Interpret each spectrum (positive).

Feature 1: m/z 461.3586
384.2748:26[C21H38NO5+ loss of C3H11NO] 366.2643:23[C21H36NO4+ loss of C3H13NO2] 348.2537:15[C21H34NO3+] 212.1646:7[C12H22NO2+] 172.1333:77[C9H18NO2+] 154.1228:100[C9H16NO+] 109.1012:7[C8H13+]
Interpretation: Ion formula probably C24H49N2O6+. Confidence 0.65. Retention 9.0 min.

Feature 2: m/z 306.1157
288.2028:5 288.1053:34[C16H18NO2S+ loss of H2O] 213.1487:100 190.0320:6[C10H8NOS+] 171.1020:3 164.0169:4[C8H6NOS+] 159.1169:4 152.0165:11[C7H6NOS+] 137.0962:26[C9H13O+] 133.1012:4 127.0755:4 123.1168:4 122.0814:4[C4H12NO3+] 119.0856:13[C9H11+] 113.0961:4[C7H13O+] 109.1012:13[C8H13+] 107.0857:3 103.0753:4[C5H11O2+] 95.0856:16[C7H11+] 93.0700:5[C7H9+] 91.0543:8[C7H7+] 85.0649:5[C5H9O+] 81.0700:13[C6H9+]
Interpretation: Ion formula probably C16H20NO3S+. Confidence 0.57. Retention 9.0 min.

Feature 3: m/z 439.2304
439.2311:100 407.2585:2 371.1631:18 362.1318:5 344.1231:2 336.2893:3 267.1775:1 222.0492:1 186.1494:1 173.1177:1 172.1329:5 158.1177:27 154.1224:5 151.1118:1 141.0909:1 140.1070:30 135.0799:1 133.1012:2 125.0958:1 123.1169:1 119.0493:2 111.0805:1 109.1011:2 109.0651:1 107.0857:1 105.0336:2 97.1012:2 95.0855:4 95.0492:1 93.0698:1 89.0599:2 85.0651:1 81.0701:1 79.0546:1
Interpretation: Ion formula probably C21H36NaO8+. This ion alone may not settle the call. Retention 9.3 min.

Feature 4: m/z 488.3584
488.3574:9[precursor] 419.1791:12 411.3216:15 401.1667:7 271.1906:56[C15H27O4+] 253.1800:51[C15H25O3+] 235.1697:35[C15H23O2+] 215.1279:89[C11H19O4+] 207.1393:6 197.1173:100[C11H17O3+] 195.1378:17[C12H19O2+] 179.1067:63[C11H15O2+] 171.1497:19 169.1232:9[C10H17O2+] 167.1071:6[C10H15O2+] 165.0915:6[C10H13O2+] 161.0965:8[C11H13O+] 159.0657:6[C7H11O4+] 157.0859:26[C8H13O3+] 154.1225:24[C9H16NO+] 153.0915:10[C9H13O2+] 151.1118:19[C10H15O+] 149.1331:7[C11H17+] 141.0546:58[C7H9O3+] 139.0754:90[C8H11O2+] 133.1009:20[C10H13+] 125.0967:8[C8H13O+] 121.0652:9[C8H9O+] 119.0858:7[C9H11+] 113.0596:15[C6H9O2+] 111.0810:7[C7H11O+] 109.1012:14[C8H13+] 107.0856:12[C8H11+] 95.0858:9[C7H11+] 95.0495:7[C6H7O+] 93.0699:37[C7H9+]
Interpretation: Ion formula probably C26H50NO7+. Confidence 0.84. Retention 9.3 min.

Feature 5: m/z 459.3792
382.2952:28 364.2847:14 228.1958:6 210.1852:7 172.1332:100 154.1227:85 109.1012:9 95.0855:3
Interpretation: Tentative formulas, best first: C25H51N2O5+, score 0.81. Assuming C25H51N2O5+: peaks explained: 382.2952 C22H40NO4+, 364.2847 C22H38NO3+, 228.1958 C13H26NO2+, 210.1852 C13H24NO+, 172.1332 C9H18NO2+, 154.1227 C9H16NO+, 109.1012 C8H13+. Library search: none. Retention 9.9 min.

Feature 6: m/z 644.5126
422.3629:9 318.1833:15[C20H25NNaO+] 300.1726:6[C20H23NNa+] 158.1177:100[C8H16NO2+] 140.1070:78[C8H14NO+] 97.1012:6[C7H13+] 95.0855:11[C7H11+]
Interpretation: Ion formula probably C40H67N3NaO2+. Confidence 0.68. Retention 11.5 min.

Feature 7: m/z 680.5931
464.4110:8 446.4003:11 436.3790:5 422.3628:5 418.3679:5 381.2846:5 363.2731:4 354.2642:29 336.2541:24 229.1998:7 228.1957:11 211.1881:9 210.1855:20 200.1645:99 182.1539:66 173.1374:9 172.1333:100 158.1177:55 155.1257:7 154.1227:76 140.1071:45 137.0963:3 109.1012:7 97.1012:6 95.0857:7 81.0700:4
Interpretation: Fragments with one fitting formula: 172.1333 C9H18NO2+, 158.1177 C8H16NO2+, 154.1227 C9H16NO+, 140.1071 C8H14NO+, 109.1012 C8H13+, 97.1012 C7H13+, 95.0857 C7H11+. Tentative formulas, best first: C40H78N3O5+, score 0.46. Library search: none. Retention 11.6 min.

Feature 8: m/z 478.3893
478.3847:8[precursor] 460.4084:4 447.1112:9 446.3612:4 282.2788:11[C18H36NO+] 223.1479:3 216.1870:4 215.1843:6 214.1767:13 214.1440:100[C11H20NO3+] 197.1731:8 196.1696:18[C12H22NO+] 196.1333:6[C11H18NO2+] 179.1064:3 154.1228:5[C9H16NO+] 153.0911:8[C9H13O2+] 140.1070:27[C8H14NO+] 130.0863:16[C6H12NO2+] 126.0916:3 121.1013:3 112.0758:36[C6H10NO+] 109.1013:4 107.0856:3 98.0965:19[C6H12N+] 98.0600:10[C5H8NO+] 97.1011:6[C7H13+] 95.0857:11[C7H11+] 85.0649:23[C5H9O+] 84.0809:37[C5H10N+] 81.0700:10[C6H9+]
Interpretation: Ion formula probably C29H52NO4+. Confidence 0.52. Retention 11.6 min.

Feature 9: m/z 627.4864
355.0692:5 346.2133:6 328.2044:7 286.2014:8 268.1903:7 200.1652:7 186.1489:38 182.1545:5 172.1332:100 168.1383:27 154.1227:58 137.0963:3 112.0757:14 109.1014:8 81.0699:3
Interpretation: Fragments with one fitting formula: 172.1332 C9H18NO2+, 168.1383 C10H18NO+, 154.1227 C9H16NO+, 112.0757 C6H10NO+, 109.1014 C8H13+. No confident formula. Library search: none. Retention 11.8 min.

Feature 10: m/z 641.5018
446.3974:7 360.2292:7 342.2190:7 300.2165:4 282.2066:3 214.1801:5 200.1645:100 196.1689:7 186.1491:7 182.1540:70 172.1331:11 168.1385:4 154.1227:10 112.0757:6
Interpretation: Fragments with one fitting formula: 172.1331 C9H18NO2+, 154.1227 C9H16NO+, 112.0757 C6H10NO+. Tentative formulas, best first: C36H70N2O5P+, score 0.13. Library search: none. Retention 12.0 min.

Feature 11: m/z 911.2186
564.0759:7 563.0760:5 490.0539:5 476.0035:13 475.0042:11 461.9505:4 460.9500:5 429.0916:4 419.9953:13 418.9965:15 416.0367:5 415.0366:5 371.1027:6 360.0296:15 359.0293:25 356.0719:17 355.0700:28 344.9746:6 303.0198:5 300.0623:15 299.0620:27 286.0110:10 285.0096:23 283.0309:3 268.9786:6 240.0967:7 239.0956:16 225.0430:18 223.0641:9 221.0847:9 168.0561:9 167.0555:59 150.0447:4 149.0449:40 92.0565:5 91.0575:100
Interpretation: Likely siloxane background ion. Confidence 0.95. Retention 12.8 min.

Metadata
Source given for the study: environmental samples
Mass spectrometer: Q Exactive
Preparation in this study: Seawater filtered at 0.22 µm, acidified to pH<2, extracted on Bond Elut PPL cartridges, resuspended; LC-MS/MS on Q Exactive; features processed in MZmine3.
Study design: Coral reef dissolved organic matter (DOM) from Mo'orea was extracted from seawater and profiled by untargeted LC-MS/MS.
Method: Q Exactive LC-MS/MS, PPL extract
Material: seawater DOM (PPL extract)
Setting: coral reef, Mo'orea
Data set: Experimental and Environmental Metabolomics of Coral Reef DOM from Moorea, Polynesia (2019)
